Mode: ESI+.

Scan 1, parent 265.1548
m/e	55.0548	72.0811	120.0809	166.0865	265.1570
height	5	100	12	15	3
annotation	C4H7+	C4H10N+	C8H10N+	C9H12NO2+	C14H21N2O3+ precursor
What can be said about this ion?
[M+H]+ of C14H20N2O3; probably Valylphenylalanine, CC(C)C(N)C(=O)NC(Cc1ccccc1)C(=O)O or a near isomer. Class: Carboxylic acids and derivatives. Estimated probability 0.77. Eluted at 108 s.
Candidates for C14H20N2O3 [M+H]+, with the chance of each: Valylphenylalanine, CC(C)C(N)C(=O)NC(Cc1ccccc1)C(=O)O 0.77; not listed 0.23

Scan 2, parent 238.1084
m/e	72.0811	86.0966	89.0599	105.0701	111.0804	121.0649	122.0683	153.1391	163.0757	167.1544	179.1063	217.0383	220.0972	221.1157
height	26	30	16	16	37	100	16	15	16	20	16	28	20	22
annotation	C4H10N+	C5H12N+	C4H9O2+	C8H9+	C7H11O+	C8H9O+	-	-	C10H11O2+	-	C11H15O2+	-	C12H14NO3+	-
Identity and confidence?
Best ion formula, uncertain: C12H16NO4+. Estimated probability 0.70. Eluted at 109 s.

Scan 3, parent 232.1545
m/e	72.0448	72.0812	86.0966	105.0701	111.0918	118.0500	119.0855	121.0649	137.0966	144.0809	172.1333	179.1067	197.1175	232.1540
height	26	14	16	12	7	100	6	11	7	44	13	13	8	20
annotation	C3H6NO+	C4H10N+	C5H12N+	C8H9+	-	C4H8NO3+	C9H11+	C8H9O+	C9H13O+	C10H10N+	C9H18NO2+	C11H15O2+	C11H17O3+	C11H22NO4+ precursor
Best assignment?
Best ion formula, uncertain: C11H22NO4+. Estimated probability 0.87. Eluted at 109 s.

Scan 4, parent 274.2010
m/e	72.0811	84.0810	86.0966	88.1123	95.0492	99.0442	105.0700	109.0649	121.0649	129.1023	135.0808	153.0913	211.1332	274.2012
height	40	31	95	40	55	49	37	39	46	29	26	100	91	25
annotation	C4H10N+	C5H10N+	C5H12N+	C5H14N+	C6H7O+	C5H7O2+	C8H9+	C7H9O+	C8H9O+	-	C9H11O+	-	C12H19O3+	C14H28NO4+ precursor
What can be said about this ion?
Ion formula C14H28NO4+; adduct and structure open. Class: Carboxylic acids and derivatives. This scan alone may not settle the call. Estimated probability 0.93. Eluted at 110 s.

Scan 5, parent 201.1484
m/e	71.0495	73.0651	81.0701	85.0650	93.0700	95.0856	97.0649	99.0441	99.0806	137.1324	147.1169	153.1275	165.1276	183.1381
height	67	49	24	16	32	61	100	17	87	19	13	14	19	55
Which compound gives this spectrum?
Precursor loses H2O to 183.1381, 2 H2O to 165.1276, 3 H2O to 147.1169, CH2O2 + H2O to 137.1324. Small ions: 137.1324 C10H17+, 95.0856 C7H11+, 81.0701 C6H9+, 71.0495 C4H7O+. No formula scored well. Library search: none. Eluted at 111 s.

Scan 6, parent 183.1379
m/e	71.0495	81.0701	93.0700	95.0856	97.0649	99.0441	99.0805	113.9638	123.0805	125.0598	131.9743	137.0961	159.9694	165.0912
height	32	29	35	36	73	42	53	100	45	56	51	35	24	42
annotation	C4H7O+	C6H9+	C7H9+	C7H11+	C6H9O+	C5H7O2+	C6H11O+	-	C8H11O+	C7H9O2+	-	C9H13O+	-	-
What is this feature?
C11H19O2+; most likely C11H18O2 as [M+H]+. No structure assigned. Estimated probability 0.74. Eluted at 113 s.

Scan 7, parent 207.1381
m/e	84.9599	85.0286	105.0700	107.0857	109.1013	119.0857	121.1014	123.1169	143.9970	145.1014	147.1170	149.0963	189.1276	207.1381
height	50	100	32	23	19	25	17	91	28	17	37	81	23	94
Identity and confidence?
Precursor loses H2O to 189.1276, C2H4O2 to 147.1170. Small ions: 147.1170 C11H15+, 145.1014 C11H13+, 123.1169 C9H15+, 119.0857 C9H11+, 109.1013 C8H13+, 107.0857 C8H11+, 105.0700 C8H9+, 85.0286 C4H5O2+. No formula scored well. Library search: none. Eluted at 114 s.

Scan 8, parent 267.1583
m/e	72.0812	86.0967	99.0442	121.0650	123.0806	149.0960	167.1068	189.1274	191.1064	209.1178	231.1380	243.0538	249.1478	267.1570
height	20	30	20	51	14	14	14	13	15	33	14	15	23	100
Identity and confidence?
Precursor loses H2O to 249.1478, 2 H2O to 231.1380. Small ions: 86.0967 C5H12N+, 72.0812 C4H10N+. Commonly read as 86.0967 (leucine or isoleucine immonium), though other structures fit. No formula scored well. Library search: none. Eluted at 114 s.

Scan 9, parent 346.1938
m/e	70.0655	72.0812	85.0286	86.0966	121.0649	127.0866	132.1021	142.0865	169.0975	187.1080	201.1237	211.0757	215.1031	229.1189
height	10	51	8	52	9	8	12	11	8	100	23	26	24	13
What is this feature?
Small ions: 86.0966 C5H12N+, 85.0286 C4H5O2+, 72.0812 C4H10N+, 70.0655 C4H8N+. Commonly read as 86.0966 (leucine or isoleucine immonium), though other structures fit. No formula scored well. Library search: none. Eluted at 115 s.

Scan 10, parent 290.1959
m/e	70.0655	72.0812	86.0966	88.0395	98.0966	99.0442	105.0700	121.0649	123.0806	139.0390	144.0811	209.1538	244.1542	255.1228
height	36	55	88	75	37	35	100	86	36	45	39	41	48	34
annotation	C4H8N+	C4H10N+	C5H12N+	C3H6NO2+	C6H12N+	C5H7O2+	C8H9+	C8H9O+	C8H11O+	C7H7O3+	C10H10N+	C13H21O2+	C12H22NO4+	-
Which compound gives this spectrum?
Best ion formula, uncertain: C14H28NO5+. Estimated probability 0.63. Eluted at 116 s.

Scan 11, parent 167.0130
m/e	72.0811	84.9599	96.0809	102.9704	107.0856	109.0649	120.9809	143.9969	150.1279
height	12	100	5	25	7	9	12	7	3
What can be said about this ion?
Reads as inorganic or metal-containing ion. Estimated probability 0.80. Eluted at 116 s.

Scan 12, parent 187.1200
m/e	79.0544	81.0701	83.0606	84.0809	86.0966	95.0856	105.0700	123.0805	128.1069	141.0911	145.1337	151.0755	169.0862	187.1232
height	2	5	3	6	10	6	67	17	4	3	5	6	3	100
annotation	-	C6H9+	C4H7N2+	C5H10N+	-	C7H11+	C8H9+	-	-	-	-	-	-	C12H15N2+ precursor
Identity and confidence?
C12H15N2+; most likely C12H14N2 as [M+H]+. No structure assigned. Estimated probability 0.86. Eluted at 117 s.

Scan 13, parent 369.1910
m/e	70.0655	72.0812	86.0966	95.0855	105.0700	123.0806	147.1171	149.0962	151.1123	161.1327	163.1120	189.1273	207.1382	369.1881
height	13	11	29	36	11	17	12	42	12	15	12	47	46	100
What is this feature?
Precursor loses C6H10O5 to 207.1382, C6H12O6 to 189.1273. Small ions: 161.1327 C12H17+, 151.1123 C10H15O+, 147.1171 C11H15+, 105.0700 C8H9+, 95.0855 C7H11+, 86.0966 C5H12N+, 72.0812 C4H10N+, 70.0655 C4H8N+. Commonly read as 86.0966 (leucine or isoleucine immonium), 70.0655 (proline immonium), though other structures fit. Formula candidates: C20H25N4O3+ (100% of fragment height). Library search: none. Eluted at 118 s.

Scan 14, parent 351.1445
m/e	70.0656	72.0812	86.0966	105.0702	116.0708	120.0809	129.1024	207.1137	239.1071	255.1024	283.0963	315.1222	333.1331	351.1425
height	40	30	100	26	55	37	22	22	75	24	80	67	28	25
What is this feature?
Precursor loses H2O to 333.1331, 2 H2O to 315.1222. Formula candidates: C19H19N4O3+ (93% of fragment height). The first would be C19H18N4O3 as [M+H]+. Under C19H19N4O3+: peaks explained: 333.1331 C19H17N4O2+, 255.1024 C16H15O3+, 239.1071 C16H15O2+, 207.1137 C11H15N2O2+, 120.0809 C8H10N+, 116.0708 C5H10NO2+, 105.0702 C8H9+, 86.0966 C5H12N+, 72.0812 C4H10N+, 70.0656 C4H8N+. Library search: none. Eluted at 118 s.

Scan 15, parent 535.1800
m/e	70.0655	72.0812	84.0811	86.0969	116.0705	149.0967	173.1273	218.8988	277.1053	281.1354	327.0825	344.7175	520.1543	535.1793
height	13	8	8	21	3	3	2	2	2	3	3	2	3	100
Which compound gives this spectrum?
Small ions: 149.0967 C10H13O+, 116.0705 C5H10NO2+, 86.0969 C5H12N+, 84.0811 C5H10N+, 72.0812 C4H10N+, 70.0655 C4H8N+. Commonly read as 86.0969 (leucine or isoleucine immonium), 84.0811 (lysine or pipecolate immonium), 70.0655 (proline immonium), though other structures fit. No formula scored well. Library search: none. Eluted at 119 s.

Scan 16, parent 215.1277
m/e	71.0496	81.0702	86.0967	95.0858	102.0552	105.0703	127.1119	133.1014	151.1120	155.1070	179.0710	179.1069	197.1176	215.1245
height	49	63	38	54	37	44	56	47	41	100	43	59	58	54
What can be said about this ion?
Precursor loses H2O to 197.1176, 2 H2O to 179.1069, C2H4O2 to 155.1070, CH2O2 + H2O to 151.1120. Small ions: 95.0858 C7H11+, 86.0967 C5H12N+, 81.0702 C6H9+, 71.0496 C4H7O+. Commonly read as 86.0967 (leucine or isoleucine immonium), though other structures fit. No formula scored well. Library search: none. Eluted at 119 s.

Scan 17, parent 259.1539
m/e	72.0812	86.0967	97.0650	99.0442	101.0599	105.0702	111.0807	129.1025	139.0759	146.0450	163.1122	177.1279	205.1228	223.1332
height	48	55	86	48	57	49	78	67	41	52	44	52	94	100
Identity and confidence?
Precursor loses 2 H2O to 223.1332, 3 H2O to 205.1228. Small ions: 86.0967 C5H12N+, 72.0812 C4H10N+. Commonly read as 86.0967 (leucine or isoleucine immonium), though other structures fit. No formula scored well. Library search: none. Eluted at 120 s.

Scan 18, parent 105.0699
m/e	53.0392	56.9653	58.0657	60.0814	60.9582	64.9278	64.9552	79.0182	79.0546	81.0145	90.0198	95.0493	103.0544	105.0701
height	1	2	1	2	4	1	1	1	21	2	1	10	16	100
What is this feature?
Ion formula C8H9+; adduct and structure open. Eluted at 120 s.

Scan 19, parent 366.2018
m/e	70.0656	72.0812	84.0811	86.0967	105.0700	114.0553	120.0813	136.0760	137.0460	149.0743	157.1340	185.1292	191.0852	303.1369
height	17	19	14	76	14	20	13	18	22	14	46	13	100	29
annotation	C4H8N+	C4H10N+	C5H10N+	C5H12N+	C8H9+	C5H8NO2+	C8H10N+	C8H10NO+	-	-	C8H17N2O+	C9H17N2O2+	C15H11+	-
Identity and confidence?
C18H28N3O5+; most likely C18H27N3O5 as [M+H]+. No structure assigned. Estimated probability 0.82. Eluted at 120 s.
Candidates for C18H27N3O5 [M+H]+, with the chance of each: Ile-Ala-Tyr, CCC(C)C(N)C(=O)NC(C)C(=O)NC(Cc1ccc(O)cc1)C(=O)O 0.14; Ala-Ile-Tyr, CCC(C)C(NC(=O)C(C)N)C(=O)NC(Cc1ccc(O)cc1)C(=O)O 0.13; Ala-Leu-Tyr, CC(C)CC(NC(=O)C(C)N)C(=O)NC(Cc1ccc(O)cc1)C(=O)O 0.10; Leu-Ala-Tyr, CC(C)CC(N)C(=O)NC(C)C(=O)NC(Cc1ccc(O)cc1)C(=O)O 0.09; not listed 0.54

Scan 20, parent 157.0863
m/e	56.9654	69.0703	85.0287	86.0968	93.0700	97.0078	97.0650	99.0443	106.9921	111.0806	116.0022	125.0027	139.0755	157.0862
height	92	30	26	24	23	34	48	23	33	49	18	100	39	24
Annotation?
Precursor loses H2O to 139.0755, CH2O2 to 111.0806, C2H4O2 to 97.0650, CH2O2 + H2O to 93.0700. Small ions: 93.0700 C7H9+, 85.0287 C4H5O2+, 69.0703 C5H9+. No formula scored well. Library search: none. Eluted at 120 s.

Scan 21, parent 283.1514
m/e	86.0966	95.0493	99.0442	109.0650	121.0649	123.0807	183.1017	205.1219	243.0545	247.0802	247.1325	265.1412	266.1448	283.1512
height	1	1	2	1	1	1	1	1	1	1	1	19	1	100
annotation	-	-	C5H7O2+	-	-	-	-	-	-	-	-	C13H22NaO4+	-	C13H24NaO5+ precursor
Identity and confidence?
C13H24NaO5+; most likely C13H24O5 as [M+Na]+. No structure assigned. Estimated probability 0.79. Eluted at 121 s.

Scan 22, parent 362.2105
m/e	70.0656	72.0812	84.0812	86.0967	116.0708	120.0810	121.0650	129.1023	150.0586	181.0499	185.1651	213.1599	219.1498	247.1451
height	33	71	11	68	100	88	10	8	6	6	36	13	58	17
annotation	C4H8N+	C4H10N+	C5H10N+	C5H12N+	C5H10NO2+	C8H10N+	C8H9O+	C6H13N2O+	-	C9H9O4+	C10H21N2O+	C11H21N2O2+	C13H19N2O+	C14H19N2O2+
What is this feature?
C19H28N3O4+; most likely C19H27N3O4 as [M+H]+. No structure assigned. Class: Carboxylic acids and derivatives. Estimated probability 0.89. Eluted at 122 s.
Candidates for C19H27N3O4 [M+H]+, with the chance of each: Val-Phe-Pro, CC(C)C(N)C(=O)NC(Cc1ccccc1)C(=O)N1CCCC1C(=O)O 0.43; not listed 0.57

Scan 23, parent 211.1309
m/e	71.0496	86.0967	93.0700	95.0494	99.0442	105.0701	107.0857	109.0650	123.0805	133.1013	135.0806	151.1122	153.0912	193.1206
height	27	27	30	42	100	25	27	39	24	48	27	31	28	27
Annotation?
Precursor loses H2O to 193.1206. Small ions: 86.0967 C5H12N+, 71.0496 C4H7O+. Commonly read as 86.0967 (leucine or isoleucine immonium), though other structures fit. No formula scored well. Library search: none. Eluted at 122 s.

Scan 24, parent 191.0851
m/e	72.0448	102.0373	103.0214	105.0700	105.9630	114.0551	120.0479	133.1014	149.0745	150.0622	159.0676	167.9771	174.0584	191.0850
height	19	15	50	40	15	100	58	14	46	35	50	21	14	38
annotation	C3H6NO+	C4H8NS+	C4H7OS+	-	-	C5H8NO2+	C4H10NOS+	-	C5H13N2OS+	-	-	-	C7H12NO2S+	C7H15N2O2S+ precursor
What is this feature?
Best ion formula, uncertain: C7H15N2O2S+. Class: Carboxylic acids and derivatives. This scan alone may not settle the call. Estimated probability 0.81. Eluted at 122 s.

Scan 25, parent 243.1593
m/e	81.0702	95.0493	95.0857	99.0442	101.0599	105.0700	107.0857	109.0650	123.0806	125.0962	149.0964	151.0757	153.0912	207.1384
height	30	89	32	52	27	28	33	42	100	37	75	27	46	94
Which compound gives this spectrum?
Precursor loses 2 H2O to 207.1384. Small ions: 107.0857 C8H11+, 95.0857 C7H11+, 81.0702 C6H9+. No formula scored well. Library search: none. Eluted at 123 s.

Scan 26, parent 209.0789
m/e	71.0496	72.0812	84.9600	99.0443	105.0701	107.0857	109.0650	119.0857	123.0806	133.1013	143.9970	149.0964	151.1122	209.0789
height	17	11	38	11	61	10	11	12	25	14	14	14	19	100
annotation	C4H7O+	-	-	C5H7O2+	C8H9+	C8H11+	C7H9O+	-	C8H11O+	-	-	-	-	C9H14NaO4+ precursor
What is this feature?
Best ion formula, uncertain: C9H14NaO4+. Estimated probability 0.56. Eluted at 123 s.

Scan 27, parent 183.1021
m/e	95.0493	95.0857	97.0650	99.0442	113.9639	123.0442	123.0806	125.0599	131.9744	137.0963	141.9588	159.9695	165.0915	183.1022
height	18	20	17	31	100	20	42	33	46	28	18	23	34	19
annotation	C6H7O+	C7H11+	C6H9O+	C5H7O2+	-	C7H7O2+	C8H11O+	C7H9O2+	-	C9H13O+	-	-	C10H13O2+	C10H15O3+ precursor
What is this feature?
Ion formula C10H15O3+; adduct and structure open. Estimated probability 0.99. Eluted at 123 s.

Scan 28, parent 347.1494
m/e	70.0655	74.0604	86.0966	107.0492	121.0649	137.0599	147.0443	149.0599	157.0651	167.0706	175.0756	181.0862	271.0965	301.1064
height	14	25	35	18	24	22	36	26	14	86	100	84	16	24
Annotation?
Precursor loses C2H6O to 301.1064. Small ions: 86.0966 C5H12N+, 74.0604 C3H8NO+, 70.0655 C4H8N+. Commonly read as 86.0966 (leucine or isoleucine immonium), though other structures fit. No formula scored well. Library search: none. Eluted at 124 s.

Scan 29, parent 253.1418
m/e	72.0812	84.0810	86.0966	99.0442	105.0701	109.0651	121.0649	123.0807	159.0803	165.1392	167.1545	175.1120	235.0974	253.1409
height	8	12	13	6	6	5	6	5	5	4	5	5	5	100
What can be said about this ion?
Small ions: 105.0701 C8H9+, 86.0966 C5H12N+, 84.0810 C5H10N+, 72.0812 C4H10N+. Commonly read as 86.0966 (leucine or isoleucine immonium), 84.0810 (lysine or pipecolate immonium), though other structures fit. No formula scored well. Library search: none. Eluted at 124 s.

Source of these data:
Organism or sample type: Homo sapiens
Mass spectrometer: Q Exactive
Preparation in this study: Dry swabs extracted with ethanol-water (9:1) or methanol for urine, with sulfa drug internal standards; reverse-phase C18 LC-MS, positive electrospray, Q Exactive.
Run details: material: vagina; extract: ethanol-water (9:1); clinical group: healthy; method: C18 positive ESI, Q Exactive
Project: Amerindians UrbanizationGradient
MassIVE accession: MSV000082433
